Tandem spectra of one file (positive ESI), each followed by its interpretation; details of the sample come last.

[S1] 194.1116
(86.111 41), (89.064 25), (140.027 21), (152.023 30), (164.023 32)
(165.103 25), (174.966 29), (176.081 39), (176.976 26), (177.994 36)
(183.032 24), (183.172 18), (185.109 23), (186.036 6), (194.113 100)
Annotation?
Reads as inorganic or metal-containing ion. This scan alone may not settle the call. Confidence 0.76. Eluted at 5.8 min.

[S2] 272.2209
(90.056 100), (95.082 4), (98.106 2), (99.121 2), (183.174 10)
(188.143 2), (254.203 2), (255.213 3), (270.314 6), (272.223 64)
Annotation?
Likely formula C15H29NO3 ([M+H]+, ion C15H30NO3+). This scan alone may not settle the call. Confidence 0.86. Eluted at 5.8 min.
Peak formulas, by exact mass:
  90.056 C3H8NO2+
  183.174 C12H23O+
  272.223 C15H30NO3+ precursor
Ranked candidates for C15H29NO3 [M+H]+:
  0.10 2-(dodecanoylamino)propanoic acid, CCCCCCCCCCCC(=O)NC(C)C(=O)O
  0.07 N-Dodecanoyl-N-methylglycine, CCCCCCCCCCCC(=O)N(C)CC(=O)O
  0.83 something else

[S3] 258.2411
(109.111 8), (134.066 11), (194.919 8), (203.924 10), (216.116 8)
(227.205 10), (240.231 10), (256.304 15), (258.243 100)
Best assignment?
Best ion formula, uncertain: C15H32NO2+. This scan alone may not settle the call. Eluted at 5.7 min.

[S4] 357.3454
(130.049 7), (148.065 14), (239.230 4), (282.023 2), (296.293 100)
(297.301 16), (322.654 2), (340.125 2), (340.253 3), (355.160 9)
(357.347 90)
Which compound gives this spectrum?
[M+H]+ of C21H44N2O2; a weak lead is 3-(hexadecanoylamino)-N,N-dimethylpropan-1-amine oxide, CCCCCCCCCCCCCCCC(=O)NCCC[N+](C)(C)[O-] or something close to it. This scan alone may not settle the call. Confidence 0.57. Eluted at 5.8 min.
Peak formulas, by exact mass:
  296.293 C19H38NO+
  357.347 C21H45N2O2+ precursor
Ranked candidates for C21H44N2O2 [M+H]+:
  0.57 3-(hexadecanoylamino)-N,N-dimethylpropan-1-amine oxide, CCCCCCCCCCCCCCCC(=O)NCCC[N+](C)(C)[O-]
  0.43 something else

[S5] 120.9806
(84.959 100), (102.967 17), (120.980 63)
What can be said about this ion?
Likely calcium adduct ion: CaCH5O4+. This scan alone may not settle the call. Confidence 0.77. Eluted at 6.2 min.

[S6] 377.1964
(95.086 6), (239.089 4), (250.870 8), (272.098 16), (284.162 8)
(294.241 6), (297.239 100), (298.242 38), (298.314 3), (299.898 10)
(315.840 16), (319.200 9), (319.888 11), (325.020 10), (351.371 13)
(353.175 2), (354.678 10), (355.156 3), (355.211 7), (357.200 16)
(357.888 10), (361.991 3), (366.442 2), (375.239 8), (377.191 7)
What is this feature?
Composition C16H34NaO6S+; not identified further. This scan alone may not settle the call. Much of the strong signal is not assigned to this ion. Eluted at 6.1 min.

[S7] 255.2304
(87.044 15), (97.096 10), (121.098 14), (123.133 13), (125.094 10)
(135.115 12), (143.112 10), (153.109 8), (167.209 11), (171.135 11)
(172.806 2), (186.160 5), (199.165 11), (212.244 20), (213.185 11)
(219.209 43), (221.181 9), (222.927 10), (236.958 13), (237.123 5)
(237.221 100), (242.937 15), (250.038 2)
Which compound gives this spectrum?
Likely formula C16H30O2 ([M+H]+, ion C16H31O2+). Confidence 0.75. Eluted at 6.0 min.
Peak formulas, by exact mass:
  87.044 C4H7O2+
  135.115 C10H15+
  213.185 C13H25O2+
  219.209 C16H27+
  237.221 C16H29O+

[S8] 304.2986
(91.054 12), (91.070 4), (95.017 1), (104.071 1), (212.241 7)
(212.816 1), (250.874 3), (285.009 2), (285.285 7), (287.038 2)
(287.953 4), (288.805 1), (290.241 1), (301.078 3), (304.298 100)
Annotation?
[M]+ of C21H38N; a weak lead is Benzododecinium, CCCCCCCCCCCC[N+](C)(C)Cc1ccccc1 or something close to it. Eluted at 5.7 min.

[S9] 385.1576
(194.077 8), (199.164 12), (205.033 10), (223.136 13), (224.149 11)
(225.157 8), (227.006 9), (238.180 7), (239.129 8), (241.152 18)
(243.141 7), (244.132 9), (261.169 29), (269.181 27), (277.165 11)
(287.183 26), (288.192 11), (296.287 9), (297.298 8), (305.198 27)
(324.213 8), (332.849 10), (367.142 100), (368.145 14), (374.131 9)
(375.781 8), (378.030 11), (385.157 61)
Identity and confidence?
Neutral losses: SO3 to 305.198, H3PO4 to 287.183. Eluted at 5.9 min.

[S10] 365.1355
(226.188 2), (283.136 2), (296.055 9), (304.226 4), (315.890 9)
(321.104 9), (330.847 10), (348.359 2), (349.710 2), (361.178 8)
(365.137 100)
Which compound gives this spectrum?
Best ion formula, uncertain: C20H22NaO5+. This ion alone may not settle the call. Eluted at 6.1 min.

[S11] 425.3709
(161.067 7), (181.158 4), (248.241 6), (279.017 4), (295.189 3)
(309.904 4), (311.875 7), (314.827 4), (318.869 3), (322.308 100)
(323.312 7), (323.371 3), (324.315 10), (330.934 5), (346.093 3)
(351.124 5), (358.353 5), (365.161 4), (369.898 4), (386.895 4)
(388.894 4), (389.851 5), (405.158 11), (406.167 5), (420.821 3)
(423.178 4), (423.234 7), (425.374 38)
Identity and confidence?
Best ion formula, uncertain: C25H49N2O3+. This scan alone may not settle the call. Confidence 0.84. Eluted at 6.0 min.
Peak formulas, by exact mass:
  181.158 C12H21O+
  322.308 C21H40NO+
  425.374 C25H49N2O3+ precursor
Ranked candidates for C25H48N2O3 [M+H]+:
  0.44 CCCCCCCCC=CCCCCCCCC(=O)NCCC[N+](C)(C)CC(=O)[O-]
  0.56 something else

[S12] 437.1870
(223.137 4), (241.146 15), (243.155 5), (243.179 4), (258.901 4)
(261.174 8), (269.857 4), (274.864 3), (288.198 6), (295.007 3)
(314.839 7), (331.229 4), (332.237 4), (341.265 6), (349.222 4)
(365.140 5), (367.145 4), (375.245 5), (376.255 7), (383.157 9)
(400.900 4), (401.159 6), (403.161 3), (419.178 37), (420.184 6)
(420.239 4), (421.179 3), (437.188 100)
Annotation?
Candidate ion formulas, none certain: C18H34N2O6PS+, score 0.10. Neutral losses: H2O to 419.178, 3 H2O to 383.157. Eluted at 6.2 min.

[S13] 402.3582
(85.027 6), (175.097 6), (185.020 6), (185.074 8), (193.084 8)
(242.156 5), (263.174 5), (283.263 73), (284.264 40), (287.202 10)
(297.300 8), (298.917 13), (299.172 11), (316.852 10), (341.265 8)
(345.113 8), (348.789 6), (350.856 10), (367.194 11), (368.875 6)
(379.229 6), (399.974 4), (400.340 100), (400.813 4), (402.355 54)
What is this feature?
Composition C23H48NO4+; not identified further. This scan alone may not settle the call. Eluted at 6.1 min.

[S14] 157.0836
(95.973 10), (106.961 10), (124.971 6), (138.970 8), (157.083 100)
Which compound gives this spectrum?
Reads as inorganic or metal-containing ion. This scan alone may not settle the call. Confidence 0.73. Eluted at 5.6 min.

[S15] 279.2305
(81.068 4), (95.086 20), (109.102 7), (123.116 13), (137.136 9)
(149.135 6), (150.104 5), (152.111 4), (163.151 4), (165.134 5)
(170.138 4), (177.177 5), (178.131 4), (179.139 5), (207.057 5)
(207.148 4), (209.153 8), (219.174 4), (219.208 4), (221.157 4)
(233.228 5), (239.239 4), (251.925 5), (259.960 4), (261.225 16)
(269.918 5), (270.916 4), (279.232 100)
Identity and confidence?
Best ion formula, uncertain: C18H31O2+. Eluted at 5.9 min.

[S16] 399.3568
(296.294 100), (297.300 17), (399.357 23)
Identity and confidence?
Likely pendecamaine, CCCCCCCCCCCCCCCC(=O)NCCC[N+](C)(C)CC(=O)[O-] or a close isomer (C23H46N2O3, [M+H]+). Likely class: Carboxylic acids and derivatives. Confidence 0.80. Eluted at 5.9 min.
Peak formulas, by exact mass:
  296.294 C19H38NO+
  399.357 C23H47N2O3+ precursor
Ranked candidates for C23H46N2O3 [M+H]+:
  0.80 pendecamaine, CCCCCCCCCCCCCCCC(=O)NCCC[N+](C)(C)CC(=O)[O-]
  0.20 something else

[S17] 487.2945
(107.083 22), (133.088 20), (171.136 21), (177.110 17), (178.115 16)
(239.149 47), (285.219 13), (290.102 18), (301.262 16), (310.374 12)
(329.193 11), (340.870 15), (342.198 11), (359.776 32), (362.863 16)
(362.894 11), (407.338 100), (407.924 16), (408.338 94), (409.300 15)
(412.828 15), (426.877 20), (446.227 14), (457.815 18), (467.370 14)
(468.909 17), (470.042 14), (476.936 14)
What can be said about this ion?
Composition C22H47O9S+; not identified further. This scan alone may not settle the call. Eluted at 6.3 min.

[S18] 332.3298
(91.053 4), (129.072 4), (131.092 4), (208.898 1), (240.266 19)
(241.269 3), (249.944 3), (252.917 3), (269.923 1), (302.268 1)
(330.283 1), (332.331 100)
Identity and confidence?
Likely Benzyl-dimethyl-tetradecylammonium, CCCCCCCCCCCCCC[N+](C)(C)Cc1ccccc1 or a close isomer (C23H42N, [M]+). This scan alone may not settle the call. Confidence 0.90. Eluted at 6.2 min.
Peak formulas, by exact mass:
  91.053 C7H7+
  240.266 C16H34N+
  332.331 C23H42N+ precursor
Ranked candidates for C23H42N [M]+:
  0.90 Benzyl-dimethyl-tetradecylammonium, CCCCCCCCCCCCCC[N+](C)(C)Cc1ccccc1
  0.10 something else

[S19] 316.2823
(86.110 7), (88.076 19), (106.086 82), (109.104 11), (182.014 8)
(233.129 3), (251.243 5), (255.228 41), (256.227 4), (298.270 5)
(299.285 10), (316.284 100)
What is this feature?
Likely formula C18H37NO3 ([M+H]+, ion C18H38NO3+). Confidence 0.71. Eluted at 5.9 min.
Peak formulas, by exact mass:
  88.076 C4H10NO+
  106.086 C4H12NO2+
  256.227 C15H30NO2+
  316.284 C18H38NO3+ precursor
Ranked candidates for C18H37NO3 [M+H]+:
  0.30 N,N-bis(2-hydroxyethyl)tetradecanamide, CCCCCCCCCCCCCC(=O)N(CCO)CCO
  0.70 something else

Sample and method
Organism: Homo sapiens
Acquired on: maXis
Study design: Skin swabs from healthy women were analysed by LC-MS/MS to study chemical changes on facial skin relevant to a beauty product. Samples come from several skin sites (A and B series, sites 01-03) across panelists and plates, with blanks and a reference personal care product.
Material: facial skin swab
Extract: ethanol-water 1:1
Method: C18 reverse phase, ESI positive, maXis
Clinical group: healthy
Title: Shiseido skin samples
